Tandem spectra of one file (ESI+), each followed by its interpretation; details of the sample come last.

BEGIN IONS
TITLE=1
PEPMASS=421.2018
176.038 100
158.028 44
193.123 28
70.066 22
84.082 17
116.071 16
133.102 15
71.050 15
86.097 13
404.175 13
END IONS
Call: Formula candidates: C18H33N2O7S+ 0.75. Top candidate: [M+H]+ of C18H32N2O7S. If C18H33N2O7S+: assigned ions: 404.175 C18H30NO7S+, 193.123 C12H17O2+, 176.038 C6H10NO3S+, 158.028 C6H8NO2S+, 133.102 C10H13+, 116.071 C5H10NO2+, 86.097 C5H12N+, 84.082 C5H10N+, 71.050 C4H7O+, 70.066 C4H8N+. Observed at 8.9 min.

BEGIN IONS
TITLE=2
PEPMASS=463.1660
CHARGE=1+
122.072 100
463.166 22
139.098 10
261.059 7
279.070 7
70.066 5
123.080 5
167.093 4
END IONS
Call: Formula candidates: C21H27N4O6S+ 0.29. By mass alone: 139.098 C6H11N4+, 122.072 C6H8N3+. Observed at 8.9 min.

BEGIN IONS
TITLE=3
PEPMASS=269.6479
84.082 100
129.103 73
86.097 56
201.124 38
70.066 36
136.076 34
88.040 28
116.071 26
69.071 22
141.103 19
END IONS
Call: By mass alone: 69.071 C5H9+. Observed at 8.9 min.

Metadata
Sample origin: Mus musculus
MS platform: Q-Exactive
Study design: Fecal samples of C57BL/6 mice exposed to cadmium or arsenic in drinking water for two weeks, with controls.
This injection: medium: drinking water; method: nanoLC Q-Exactive positive DDA; material: feces; time: 2 weeks exposure; strain: C57BL/6
Study: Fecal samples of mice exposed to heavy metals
